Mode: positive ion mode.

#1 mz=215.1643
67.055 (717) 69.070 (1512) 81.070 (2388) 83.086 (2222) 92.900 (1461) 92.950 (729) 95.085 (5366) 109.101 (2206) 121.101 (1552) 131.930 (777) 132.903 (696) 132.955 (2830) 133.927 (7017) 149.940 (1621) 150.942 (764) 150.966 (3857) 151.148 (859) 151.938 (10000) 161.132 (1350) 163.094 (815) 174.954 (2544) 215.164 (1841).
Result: Likely formula C12H22O3 ([M+H]+, ion C12H23O3+). Much of the strong signal is not assigned to this ion. RT = 283 s

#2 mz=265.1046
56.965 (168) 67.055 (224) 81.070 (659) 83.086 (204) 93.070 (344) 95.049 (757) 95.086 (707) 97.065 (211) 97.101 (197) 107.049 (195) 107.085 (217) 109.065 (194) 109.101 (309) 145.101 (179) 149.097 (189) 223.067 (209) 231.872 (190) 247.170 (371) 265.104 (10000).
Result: Best ion formula, uncertain: C12H18NaO5+. Estimated probability 0.56. RT = 283 s.
Peaks: 265.104 = C12H18NaO5+ (precursor); 149.097 = C10H13O+; 145.101 = C11H13+; 109.101 = C8H13+; 109.065 = C7H9O+; 107.085 = C8H11+; 107.049 = C7H7O+; 97.101 = C7H13+; 97.065 = C6H9O+; 95.086 = C7H11+; 95.049 = C6H7O+; 93.070 = C7H9+; 83.086 = C6H11+; 81.070 = C6H9+; 67.055 = C5H7+

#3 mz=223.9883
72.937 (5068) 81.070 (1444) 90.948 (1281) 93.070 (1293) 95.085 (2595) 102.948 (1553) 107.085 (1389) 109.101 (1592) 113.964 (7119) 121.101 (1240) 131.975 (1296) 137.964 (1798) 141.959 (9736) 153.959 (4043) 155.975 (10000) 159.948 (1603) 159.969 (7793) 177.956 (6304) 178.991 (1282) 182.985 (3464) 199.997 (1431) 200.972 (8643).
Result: Reads as inorganic or metal-containing ion. Estimated probability 0.80. RT = 283 s

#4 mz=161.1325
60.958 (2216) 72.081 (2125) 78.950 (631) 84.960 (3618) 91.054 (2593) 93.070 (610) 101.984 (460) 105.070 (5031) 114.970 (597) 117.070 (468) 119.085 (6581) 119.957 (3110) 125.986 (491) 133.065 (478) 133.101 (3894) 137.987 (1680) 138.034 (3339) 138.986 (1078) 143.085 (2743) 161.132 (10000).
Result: Ion formula C12H17+; adduct and structure open. This scan alone may not settle the call. RT = 283 s

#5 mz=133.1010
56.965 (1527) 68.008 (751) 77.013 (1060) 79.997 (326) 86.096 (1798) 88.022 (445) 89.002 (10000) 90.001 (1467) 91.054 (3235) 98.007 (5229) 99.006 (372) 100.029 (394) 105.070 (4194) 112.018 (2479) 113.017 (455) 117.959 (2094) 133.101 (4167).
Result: Losses from the precursor: C2H4 to 105.070, C3H6 to 91.054. By mass alone: 105.070 C8H9+, 91.054 C7H7+. Possible markers: 91.054 (benzyl or tropylium). Formula: undetermined. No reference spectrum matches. RT = 284 s

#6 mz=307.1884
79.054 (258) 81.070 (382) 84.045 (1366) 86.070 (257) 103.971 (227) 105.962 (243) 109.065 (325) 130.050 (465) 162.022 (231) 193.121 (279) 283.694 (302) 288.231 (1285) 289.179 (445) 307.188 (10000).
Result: Ion formula C16H28NaO4+; adduct and structure open. This ion alone may not settle the call. RT = 284 s

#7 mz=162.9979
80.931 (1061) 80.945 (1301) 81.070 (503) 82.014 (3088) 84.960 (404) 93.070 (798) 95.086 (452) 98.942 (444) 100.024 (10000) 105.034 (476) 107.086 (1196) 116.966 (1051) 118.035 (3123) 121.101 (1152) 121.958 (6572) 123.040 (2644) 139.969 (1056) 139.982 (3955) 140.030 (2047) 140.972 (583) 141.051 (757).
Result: Formula: undetermined. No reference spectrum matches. RT = 284 s

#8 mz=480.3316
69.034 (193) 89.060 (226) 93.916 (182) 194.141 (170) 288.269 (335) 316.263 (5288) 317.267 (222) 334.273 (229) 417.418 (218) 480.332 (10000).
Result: Best ion formula, uncertain: C27H46NO6+. This scan alone may not settle the call. Estimated probability 0.90. RT = 285 s.
Peaks: 480.332 = C27H46NO6+ (precursor); 334.273 = C21H36NO2+; 316.263 = C21H34NO+; 288.269 = C20H34N+

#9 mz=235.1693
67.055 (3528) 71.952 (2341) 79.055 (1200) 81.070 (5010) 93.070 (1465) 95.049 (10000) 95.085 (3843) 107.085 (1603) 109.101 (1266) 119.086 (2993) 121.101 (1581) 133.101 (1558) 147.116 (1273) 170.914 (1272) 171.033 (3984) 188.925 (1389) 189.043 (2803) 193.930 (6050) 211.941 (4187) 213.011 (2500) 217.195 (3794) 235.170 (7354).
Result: Ion formula C15H23O2+; adduct and structure open. This scan alone may not settle the call. Estimated probability 0.97. RT = 285 s.
Peaks: 235.170 = C15H23O2+ (precursor); 147.116 = C11H15+ (loss of C4H8O2); 133.101 = C10H13+; 121.101 = C9H13+; 119.086 = C9H11+; 109.101 = C8H13+; 107.085 = C8H11+; 95.085 = C7H11+; 95.049 = C6H7O+; 93.070 = C7H9+; 81.070 = C6H9+; 79.055 = C6H7+; 67.055 = C5H7+

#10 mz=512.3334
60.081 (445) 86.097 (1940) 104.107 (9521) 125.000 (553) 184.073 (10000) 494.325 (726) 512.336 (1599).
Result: A weak lead: LPC 16:0;O, C24H50NO8P, [M+H]+. Estimated probability 0.99. RT = 287 s.
Peaks: 512.336 = C24H51NO8P+ (precursor); 494.325 = C24H49NO7P+ (loss of H2O); 184.073 = C5H15NO4P+; 125.000 = C2H6O4P+; 104.107 = C5H14NO+; 86.097 = C5H12N+; 60.081 = C3H10N+

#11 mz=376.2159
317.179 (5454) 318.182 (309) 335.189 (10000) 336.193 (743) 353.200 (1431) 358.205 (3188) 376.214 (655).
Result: Losses from the precursor: H2O to 358.205. Candidate ion formulas, none certain: C18H34NO5S+ 0.22. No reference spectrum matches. RT = 288 s

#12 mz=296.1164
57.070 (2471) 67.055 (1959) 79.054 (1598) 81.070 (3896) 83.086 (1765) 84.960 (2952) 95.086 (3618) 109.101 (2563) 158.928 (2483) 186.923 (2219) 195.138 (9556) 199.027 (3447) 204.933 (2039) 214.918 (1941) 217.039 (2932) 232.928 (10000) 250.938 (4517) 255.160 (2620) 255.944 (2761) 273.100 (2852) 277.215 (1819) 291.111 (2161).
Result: By mass alone: 109.101 C8H13+, 95.086 C7H11+, 83.086 C6H11+, 81.070 C6H9+, 79.054 C6H7+, 67.055 C5H7+, 57.070 C4H9+. Formula: undetermined. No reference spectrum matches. RT = 289 s

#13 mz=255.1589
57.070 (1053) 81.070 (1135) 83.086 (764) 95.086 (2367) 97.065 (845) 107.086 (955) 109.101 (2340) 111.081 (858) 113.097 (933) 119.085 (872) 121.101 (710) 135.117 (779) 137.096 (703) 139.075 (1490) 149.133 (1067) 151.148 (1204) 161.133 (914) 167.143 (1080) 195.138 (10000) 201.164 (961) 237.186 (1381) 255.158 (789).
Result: Likely formula C14H22O4 ([M+H]+, ion C14H23O4+). Estimated probability 0.86. RT = 290 s.
Peaks: 255.158 = C14H23O4+ (precursor); 195.138 = C12H19O2+ (loss of C2H4O2); 167.143 = C11H19O+ (loss of C3H4O3); 161.133 = C12H17+ (loss of C2H6O4); 151.148 = C11H19+; 149.133 = C11H17+; 139.075 = C8H11O2+; 137.096 = C9H13O+; 135.117 = C10H15+; 121.101 = C9H13+; 119.085 = C9H11+; 113.097 = C7H13O+; 111.081 = C7H11O+; 109.101 = C8H13+; 107.086 = C8H11+; 97.065 = C6H9O+; 95.086 = C7H11+; 83.086 = C6H11+; 81.070 = C6H9+; 57.070 = C4H9+

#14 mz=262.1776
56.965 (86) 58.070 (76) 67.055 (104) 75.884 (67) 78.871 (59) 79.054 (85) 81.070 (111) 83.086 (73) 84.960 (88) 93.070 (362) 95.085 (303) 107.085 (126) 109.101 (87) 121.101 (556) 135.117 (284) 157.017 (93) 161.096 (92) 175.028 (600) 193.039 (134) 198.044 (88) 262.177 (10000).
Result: Ion formula C14H25NNaO2+; adduct and structure open. This ion alone may not settle the call. Estimated probability 0.97. RT = 290 s.
Peaks: 262.177 = C14H25NNaO2+ (precursor); 161.096 = C11H13O+; 135.117 = C10H15+; 121.101 = C9H13+; 109.101 = C8H13+; 107.085 = C8H11+; 95.085 = C7H11+; 93.070 = C7H9+; 83.086 = C6H11+; 81.070 = C6H9+; 79.054 = C6H7+; 67.055 = C5H7+

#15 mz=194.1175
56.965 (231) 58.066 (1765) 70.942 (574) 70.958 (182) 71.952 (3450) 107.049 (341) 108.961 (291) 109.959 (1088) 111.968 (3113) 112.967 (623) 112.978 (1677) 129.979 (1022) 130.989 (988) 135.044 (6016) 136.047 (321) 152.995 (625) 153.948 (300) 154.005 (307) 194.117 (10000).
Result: Likely formula C11H16NO2 ([M]+, ion C11H16NO2+). RT = 291 s

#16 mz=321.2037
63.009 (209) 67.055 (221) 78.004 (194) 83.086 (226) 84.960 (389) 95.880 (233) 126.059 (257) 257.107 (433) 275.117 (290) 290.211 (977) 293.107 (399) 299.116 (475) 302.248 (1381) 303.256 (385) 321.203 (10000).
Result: Best ion formula, uncertain: C17H30NaO4+. This ion alone may not settle the call. RT = 291 s

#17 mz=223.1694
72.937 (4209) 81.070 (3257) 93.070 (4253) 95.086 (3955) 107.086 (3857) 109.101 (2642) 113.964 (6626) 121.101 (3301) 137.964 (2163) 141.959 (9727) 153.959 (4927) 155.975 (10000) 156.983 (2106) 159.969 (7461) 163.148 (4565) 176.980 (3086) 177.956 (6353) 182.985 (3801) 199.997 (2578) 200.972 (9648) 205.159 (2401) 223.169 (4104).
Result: Best ion formula, uncertain: C14H23O2+. Much of the strong signal is not assigned to this ion. RT = 292 s

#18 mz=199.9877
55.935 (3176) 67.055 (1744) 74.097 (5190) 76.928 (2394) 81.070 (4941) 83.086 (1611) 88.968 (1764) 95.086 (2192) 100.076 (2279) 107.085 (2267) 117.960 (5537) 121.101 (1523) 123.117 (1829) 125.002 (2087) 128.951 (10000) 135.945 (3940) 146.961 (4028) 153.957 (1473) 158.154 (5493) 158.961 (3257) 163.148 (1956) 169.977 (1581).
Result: Likely iron adduct ion: FeC5H8N2O3+. Estimated probability 0.96. RT = 292 s

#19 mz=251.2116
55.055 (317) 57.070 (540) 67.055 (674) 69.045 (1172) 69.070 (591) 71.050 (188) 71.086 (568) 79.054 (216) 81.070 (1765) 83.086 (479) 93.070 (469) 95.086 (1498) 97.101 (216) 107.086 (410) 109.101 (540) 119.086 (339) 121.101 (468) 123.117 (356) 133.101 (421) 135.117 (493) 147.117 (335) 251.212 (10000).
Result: Candidate ion formulas, none certain: C15H27N2O+ 0.73. Top candidate: [M+H]+ of C15H26N2O. Under C15H27N2O+: main product ions: 147.117 C11H15+, 135.117 C10H15+, 133.101 C10H13+, 123.117 C9H15+, 121.101 C9H13+, 119.086 C9H11+, 109.101 C8H13+, 107.086 C8H11+, 97.101 C7H13+, 95.086 C7H11+, 93.070 C7H9+, 83.086 C6H11+, 81.070 C6H9+, 79.054 C6H7+, 71.086 C5H11+, 69.070 C5H9+, 69.045 C3H5N2+, 67.055 C5H7+, 57.070 C4H9+, 55.055 C4H7+. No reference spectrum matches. RT = 292 s

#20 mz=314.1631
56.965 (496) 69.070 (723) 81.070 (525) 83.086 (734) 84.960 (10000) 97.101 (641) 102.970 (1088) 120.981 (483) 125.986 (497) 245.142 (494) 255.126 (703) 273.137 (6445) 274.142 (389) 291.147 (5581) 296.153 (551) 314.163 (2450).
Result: By mass alone: 97.101 C7H13+, 83.086 C6H11+, 81.070 C6H9+, 69.070 C5H9+. Formula: undetermined. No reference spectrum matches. RT = 294 s

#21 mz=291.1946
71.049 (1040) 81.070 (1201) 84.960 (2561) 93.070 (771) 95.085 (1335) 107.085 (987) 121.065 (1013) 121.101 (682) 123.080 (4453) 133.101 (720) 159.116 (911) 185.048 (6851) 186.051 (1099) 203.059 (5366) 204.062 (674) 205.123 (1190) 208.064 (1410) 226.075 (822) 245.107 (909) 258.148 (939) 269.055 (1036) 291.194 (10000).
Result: Ion formula C18H27O3+; adduct and structure open. This scan alone may not settle the call. RT = 294 s

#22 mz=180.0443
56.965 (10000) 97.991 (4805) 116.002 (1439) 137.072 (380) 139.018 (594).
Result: Likely calcium adduct ion: CaC6H10N3O+. Estimated probability 0.94. RT = 295 s

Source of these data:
Organism: Mus musculus
Mass spectrometer: Q Exactive
Preparation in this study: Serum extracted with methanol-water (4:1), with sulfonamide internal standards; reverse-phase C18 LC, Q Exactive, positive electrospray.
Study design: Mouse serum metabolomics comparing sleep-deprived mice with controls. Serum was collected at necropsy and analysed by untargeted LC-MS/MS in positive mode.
Sample: treatment: sleep deprivation; strain: C57BL/6N; extract: methanol-water (4:1); method: C18 reverse phase, positive mode, Q Exactive; material: serum
Data set: ONR Primary - plasma
